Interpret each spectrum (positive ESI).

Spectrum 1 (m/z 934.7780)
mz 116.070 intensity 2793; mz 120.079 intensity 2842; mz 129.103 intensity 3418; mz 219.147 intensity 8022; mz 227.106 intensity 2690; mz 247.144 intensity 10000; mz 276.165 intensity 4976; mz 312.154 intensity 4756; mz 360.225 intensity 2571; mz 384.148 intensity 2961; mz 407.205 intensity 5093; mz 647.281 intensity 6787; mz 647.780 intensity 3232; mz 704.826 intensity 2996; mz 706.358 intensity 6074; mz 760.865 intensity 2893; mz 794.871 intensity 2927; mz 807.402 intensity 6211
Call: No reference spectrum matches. No formula scored well. Low-mass fragments fit 116.070 C5H10NO2+. Elutes at 5.0 min.

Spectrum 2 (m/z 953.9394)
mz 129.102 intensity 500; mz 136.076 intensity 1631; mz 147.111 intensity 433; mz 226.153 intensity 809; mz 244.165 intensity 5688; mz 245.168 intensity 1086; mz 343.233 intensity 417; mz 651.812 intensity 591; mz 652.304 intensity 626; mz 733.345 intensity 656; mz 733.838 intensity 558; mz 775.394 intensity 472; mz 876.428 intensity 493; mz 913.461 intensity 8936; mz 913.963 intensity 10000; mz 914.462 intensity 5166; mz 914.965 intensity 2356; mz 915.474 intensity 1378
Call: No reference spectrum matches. No formula scored well. Low-mass fragments fit 136.076 C8H10NO+. Possible markers: 136.076 (tyrosine immonium). Elutes at 4.7 min.

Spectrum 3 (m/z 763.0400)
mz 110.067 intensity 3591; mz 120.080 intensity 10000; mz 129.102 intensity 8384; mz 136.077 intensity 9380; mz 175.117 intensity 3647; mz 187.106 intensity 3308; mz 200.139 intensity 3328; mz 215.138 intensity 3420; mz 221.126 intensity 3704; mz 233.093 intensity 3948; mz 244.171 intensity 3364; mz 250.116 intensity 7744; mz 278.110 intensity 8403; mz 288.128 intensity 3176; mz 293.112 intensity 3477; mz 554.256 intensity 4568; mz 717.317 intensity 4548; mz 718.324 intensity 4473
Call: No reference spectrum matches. No formula scored well. Elutes at 5.5 min.

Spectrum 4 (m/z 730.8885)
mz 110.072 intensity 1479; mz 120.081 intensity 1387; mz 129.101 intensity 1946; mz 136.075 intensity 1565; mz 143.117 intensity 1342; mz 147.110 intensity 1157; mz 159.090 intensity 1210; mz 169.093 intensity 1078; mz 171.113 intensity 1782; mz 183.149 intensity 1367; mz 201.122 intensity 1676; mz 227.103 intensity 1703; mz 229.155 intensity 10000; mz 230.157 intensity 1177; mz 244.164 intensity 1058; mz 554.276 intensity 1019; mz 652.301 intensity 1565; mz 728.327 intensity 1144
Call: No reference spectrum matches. No formula scored well. Elutes at 4.5 min.

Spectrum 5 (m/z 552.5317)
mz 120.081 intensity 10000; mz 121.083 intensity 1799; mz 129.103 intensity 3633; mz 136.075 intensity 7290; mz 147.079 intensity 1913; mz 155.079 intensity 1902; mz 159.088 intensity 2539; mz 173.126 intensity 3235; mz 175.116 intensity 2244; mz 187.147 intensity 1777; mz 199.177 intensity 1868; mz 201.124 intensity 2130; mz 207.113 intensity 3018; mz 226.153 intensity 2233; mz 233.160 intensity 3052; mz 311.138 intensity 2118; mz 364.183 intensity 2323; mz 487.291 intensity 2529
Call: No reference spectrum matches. No formula scored well. Elutes at 4.9 min.

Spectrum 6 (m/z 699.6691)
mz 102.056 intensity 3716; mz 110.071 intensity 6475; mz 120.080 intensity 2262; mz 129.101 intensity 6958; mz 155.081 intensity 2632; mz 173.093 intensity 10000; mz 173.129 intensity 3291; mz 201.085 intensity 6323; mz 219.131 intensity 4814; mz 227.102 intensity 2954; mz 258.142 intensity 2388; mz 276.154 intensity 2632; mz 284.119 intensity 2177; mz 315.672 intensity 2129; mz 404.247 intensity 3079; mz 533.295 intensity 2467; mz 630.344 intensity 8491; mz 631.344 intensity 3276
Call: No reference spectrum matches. No formula scored well. Elutes at 4.2 min.

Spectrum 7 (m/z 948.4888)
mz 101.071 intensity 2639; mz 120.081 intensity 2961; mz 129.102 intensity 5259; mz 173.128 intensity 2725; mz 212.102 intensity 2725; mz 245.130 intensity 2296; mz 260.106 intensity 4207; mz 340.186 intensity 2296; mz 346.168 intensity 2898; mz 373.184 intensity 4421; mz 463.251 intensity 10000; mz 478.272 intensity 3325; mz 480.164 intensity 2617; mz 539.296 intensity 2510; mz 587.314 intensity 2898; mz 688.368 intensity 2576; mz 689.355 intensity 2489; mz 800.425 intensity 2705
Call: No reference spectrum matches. No formula scored well. Low-mass fragments fit 101.071 C4H9N2O+. Elutes at 5.3 min.

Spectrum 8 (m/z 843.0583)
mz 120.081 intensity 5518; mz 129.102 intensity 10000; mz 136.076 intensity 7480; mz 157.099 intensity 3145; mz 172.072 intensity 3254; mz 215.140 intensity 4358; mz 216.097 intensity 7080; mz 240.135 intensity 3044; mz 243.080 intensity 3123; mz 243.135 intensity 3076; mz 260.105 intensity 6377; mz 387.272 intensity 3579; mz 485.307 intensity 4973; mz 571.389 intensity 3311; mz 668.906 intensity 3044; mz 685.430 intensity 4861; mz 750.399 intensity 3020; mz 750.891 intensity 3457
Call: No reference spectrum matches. No formula scored well. Low-mass fragments fit 136.076 C8H10NO+. Possible markers: 136.076 (tyrosine immonium). Elutes at 5.5 min.

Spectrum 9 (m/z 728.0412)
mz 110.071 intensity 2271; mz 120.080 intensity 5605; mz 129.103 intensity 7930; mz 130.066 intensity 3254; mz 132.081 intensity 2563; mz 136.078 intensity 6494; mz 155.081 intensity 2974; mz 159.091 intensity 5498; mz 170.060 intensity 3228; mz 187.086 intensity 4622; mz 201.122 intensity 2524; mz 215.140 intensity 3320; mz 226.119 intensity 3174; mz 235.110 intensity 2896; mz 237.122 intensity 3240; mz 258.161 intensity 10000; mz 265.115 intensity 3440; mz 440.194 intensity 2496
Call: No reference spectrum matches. No formula scored well. Low-mass fragments fit 159.091 C10H11N2+, 132.081 C9H10N+, 130.066 C9H8N+. Possible markers: 159.091 (tryptophan immonium), 130.066 (indole methylene). Elutes at 4.9 min.

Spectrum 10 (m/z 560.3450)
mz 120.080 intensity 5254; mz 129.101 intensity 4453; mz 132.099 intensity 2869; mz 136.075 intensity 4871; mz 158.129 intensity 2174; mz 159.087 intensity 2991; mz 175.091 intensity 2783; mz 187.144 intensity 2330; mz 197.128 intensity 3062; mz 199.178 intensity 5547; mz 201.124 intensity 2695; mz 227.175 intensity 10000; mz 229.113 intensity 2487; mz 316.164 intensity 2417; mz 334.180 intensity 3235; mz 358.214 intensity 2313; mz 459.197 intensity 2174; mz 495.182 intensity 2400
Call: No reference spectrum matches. No formula scored well. Elutes at 4.8 min.

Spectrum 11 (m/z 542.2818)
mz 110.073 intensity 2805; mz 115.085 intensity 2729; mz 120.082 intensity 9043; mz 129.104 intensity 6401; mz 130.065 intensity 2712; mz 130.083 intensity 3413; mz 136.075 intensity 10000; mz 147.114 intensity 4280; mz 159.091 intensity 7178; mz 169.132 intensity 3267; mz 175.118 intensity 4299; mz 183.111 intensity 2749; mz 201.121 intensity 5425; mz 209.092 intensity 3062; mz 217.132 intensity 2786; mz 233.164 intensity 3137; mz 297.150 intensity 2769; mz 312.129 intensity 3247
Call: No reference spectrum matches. No formula scored well. Low-mass fragments fit 159.091 C10H11N2+, 130.065 C9H8N+. Possible markers: 159.091 (tryptophan immonium), 130.065 (indole methylene). Elutes at 4.9 min.

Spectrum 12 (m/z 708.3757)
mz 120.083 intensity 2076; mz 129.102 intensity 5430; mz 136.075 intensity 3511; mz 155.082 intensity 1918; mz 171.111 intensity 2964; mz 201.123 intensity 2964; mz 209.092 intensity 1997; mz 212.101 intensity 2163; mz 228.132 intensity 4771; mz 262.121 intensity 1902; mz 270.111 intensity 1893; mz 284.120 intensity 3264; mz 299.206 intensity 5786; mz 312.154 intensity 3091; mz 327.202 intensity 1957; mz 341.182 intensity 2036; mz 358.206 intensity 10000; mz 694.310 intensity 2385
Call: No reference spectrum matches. No formula scored well. Elutes at 4.7 min.

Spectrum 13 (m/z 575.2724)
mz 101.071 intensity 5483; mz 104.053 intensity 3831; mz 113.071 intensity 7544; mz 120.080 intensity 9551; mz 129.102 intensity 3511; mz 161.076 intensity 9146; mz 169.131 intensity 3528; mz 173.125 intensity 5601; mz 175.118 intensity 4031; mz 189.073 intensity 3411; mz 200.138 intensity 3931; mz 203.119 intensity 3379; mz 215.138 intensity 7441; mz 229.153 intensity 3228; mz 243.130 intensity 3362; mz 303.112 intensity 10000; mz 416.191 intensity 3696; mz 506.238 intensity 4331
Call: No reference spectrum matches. No formula scored well. Low-mass fragments fit 113.071 C5H9N2O+, 101.071 C4H9N2O+. Elutes at 4.3 min.

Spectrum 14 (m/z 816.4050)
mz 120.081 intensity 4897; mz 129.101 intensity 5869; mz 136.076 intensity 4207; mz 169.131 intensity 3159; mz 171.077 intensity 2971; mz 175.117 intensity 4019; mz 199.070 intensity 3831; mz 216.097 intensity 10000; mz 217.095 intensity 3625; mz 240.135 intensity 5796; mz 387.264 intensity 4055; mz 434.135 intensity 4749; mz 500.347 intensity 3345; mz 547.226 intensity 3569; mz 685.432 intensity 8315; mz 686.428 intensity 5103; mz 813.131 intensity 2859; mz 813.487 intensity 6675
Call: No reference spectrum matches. No formula scored well. Low-mass fragments fit 136.076 C8H10NO+. Possible markers: 136.076 (tyrosine immonium). Elutes at 5.3 min.

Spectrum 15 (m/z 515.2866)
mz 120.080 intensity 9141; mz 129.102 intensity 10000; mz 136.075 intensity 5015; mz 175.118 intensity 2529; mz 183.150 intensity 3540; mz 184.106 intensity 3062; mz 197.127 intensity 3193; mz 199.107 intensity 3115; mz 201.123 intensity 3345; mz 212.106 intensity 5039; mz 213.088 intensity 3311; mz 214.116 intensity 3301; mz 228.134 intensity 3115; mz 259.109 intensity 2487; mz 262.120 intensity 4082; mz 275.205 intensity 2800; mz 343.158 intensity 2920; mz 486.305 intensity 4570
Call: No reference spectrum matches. No formula scored well. Elutes at 4.4 min.

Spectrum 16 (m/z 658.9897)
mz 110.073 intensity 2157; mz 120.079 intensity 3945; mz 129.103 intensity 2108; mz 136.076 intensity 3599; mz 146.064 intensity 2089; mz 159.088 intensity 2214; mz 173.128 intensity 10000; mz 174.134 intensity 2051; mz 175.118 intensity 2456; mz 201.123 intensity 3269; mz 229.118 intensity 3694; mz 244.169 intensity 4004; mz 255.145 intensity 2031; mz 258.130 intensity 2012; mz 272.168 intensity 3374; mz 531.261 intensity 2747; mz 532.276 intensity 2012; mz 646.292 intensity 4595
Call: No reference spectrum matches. No formula scored well. Low-mass fragments fit 136.076 C8H10NO+. Possible markers: 136.076 (tyrosine immonium). Elutes at 4.9 min.

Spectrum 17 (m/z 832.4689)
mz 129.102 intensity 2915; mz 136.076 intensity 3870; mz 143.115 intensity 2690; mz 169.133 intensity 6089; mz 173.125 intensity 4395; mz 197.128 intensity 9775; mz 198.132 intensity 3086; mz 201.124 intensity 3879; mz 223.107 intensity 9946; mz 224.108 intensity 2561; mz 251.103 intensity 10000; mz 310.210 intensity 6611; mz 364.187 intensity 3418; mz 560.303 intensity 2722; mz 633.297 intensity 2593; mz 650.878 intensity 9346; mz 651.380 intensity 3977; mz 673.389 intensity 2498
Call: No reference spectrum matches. No formula scored well. Low-mass fragments fit 136.076 C8H10NO+. Possible markers: 136.076 (tyrosine immonium). Elutes at 5.4 min.

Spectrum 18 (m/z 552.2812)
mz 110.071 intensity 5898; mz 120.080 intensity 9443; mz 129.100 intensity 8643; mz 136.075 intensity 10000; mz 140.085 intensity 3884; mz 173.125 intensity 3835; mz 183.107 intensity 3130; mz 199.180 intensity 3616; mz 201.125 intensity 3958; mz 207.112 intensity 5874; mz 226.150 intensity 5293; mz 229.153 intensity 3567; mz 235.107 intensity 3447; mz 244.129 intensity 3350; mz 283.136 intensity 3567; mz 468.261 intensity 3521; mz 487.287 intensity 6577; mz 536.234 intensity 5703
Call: Ion formula probably C29H38N5O6+. Elutes at 5.0 min.
Peak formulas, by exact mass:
110.071 C5H8N3+
136.075 C8H10NO+
199.180 C11H23N2O+
201.125 C12H15N3+•
207.112 C11H15N2O2+
226.150 C6H20N5O4+
229.153 C11H21N2O3+
235.107 C12H15N2O3+
244.129 C10H18N3O4+
283.136 C21H17N+•
468.261 C25H34N5O4+

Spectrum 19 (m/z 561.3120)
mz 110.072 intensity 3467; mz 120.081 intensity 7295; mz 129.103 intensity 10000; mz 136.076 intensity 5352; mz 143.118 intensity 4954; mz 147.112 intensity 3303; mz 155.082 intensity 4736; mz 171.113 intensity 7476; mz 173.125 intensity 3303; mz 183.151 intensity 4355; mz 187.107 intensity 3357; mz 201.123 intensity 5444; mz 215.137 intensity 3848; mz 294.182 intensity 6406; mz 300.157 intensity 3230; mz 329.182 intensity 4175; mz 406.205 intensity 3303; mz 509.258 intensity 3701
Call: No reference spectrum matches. No formula scored well. Low-mass fragments fit 147.112 C6H15N2O2+, 143.118 C7H15N2O+, 136.076 C8H10NO+. Possible markers: 136.076 (tyrosine immonium). Elutes at 4.4 min.

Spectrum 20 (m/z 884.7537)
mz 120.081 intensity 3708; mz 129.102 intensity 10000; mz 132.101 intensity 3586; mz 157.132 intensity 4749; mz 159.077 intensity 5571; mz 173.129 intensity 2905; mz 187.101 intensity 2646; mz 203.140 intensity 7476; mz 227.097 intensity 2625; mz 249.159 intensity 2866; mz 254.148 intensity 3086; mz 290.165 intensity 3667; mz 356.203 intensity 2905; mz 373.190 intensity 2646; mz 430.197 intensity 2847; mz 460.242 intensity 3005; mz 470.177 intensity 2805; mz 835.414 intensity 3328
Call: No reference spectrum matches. No formula scored well. Elutes at 5.4 min.

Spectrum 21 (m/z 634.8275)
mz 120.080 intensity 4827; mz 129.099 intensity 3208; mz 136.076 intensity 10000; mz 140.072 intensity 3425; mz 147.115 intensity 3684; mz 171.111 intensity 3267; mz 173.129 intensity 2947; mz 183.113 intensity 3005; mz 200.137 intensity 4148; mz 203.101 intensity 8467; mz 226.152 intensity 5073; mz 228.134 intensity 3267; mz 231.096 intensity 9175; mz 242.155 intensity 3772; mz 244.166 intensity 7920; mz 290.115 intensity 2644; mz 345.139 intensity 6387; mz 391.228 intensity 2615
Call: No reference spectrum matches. No formula scored well. Low-mass fragments fit 136.076 C8H10NO+. Possible markers: 136.076 (tyrosine immonium). Elutes at 4.7 min.

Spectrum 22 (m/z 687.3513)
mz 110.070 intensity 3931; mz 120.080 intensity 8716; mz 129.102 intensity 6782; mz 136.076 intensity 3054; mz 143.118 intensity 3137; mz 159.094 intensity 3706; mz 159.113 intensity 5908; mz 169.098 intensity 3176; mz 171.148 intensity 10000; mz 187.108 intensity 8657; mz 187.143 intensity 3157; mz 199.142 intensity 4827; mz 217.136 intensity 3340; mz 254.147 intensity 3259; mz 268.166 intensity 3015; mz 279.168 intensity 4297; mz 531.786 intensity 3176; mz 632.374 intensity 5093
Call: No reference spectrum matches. No formula scored well. Low-mass fragments fit 143.118 C7H15N2O+, 136.076 C8H10NO+, 110.070 C5H8N3+. Possible markers: 136.076 (tyrosine immonium), 110.070 (histidine immonium). Elutes at 5.5 min.

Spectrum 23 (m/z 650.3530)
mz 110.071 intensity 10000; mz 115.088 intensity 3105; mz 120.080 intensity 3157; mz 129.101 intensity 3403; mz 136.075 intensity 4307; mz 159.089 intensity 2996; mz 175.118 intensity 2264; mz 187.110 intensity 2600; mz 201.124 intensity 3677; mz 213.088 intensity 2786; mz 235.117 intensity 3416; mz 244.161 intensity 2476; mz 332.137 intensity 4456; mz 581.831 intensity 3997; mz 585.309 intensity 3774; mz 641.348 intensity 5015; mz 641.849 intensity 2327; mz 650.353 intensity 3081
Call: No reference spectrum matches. No formula scored well. Elutes at 4.5 min.

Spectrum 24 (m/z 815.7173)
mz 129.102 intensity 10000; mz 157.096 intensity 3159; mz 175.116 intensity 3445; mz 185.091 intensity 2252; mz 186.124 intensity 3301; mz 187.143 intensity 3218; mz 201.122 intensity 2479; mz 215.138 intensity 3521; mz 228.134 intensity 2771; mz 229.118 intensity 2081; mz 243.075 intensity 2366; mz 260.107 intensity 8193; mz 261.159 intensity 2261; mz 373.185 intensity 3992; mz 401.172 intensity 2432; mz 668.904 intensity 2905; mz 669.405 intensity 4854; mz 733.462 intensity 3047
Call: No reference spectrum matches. No formula scored well. Elutes at 5.5 min.

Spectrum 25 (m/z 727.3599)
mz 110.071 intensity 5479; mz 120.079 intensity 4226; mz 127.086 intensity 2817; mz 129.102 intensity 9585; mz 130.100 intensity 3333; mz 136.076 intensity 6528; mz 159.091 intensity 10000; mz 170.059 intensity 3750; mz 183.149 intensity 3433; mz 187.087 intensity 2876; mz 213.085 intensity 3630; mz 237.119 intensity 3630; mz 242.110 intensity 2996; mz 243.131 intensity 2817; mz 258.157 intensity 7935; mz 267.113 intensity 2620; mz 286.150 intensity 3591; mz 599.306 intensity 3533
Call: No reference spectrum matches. No formula scored well. Low-mass fragments fit 159.091 C10H11N2+, 136.076 C8H10NO+. Possible markers: 159.091 (tryptophan immonium), 136.076 (tyrosine immonium). Elutes at 4.9 min.

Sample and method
Species: Mus musculus
Acquired on: maXis
Preparation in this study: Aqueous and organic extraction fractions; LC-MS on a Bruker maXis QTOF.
Extract: aqueous
Data set: Mouse dataset
Accession: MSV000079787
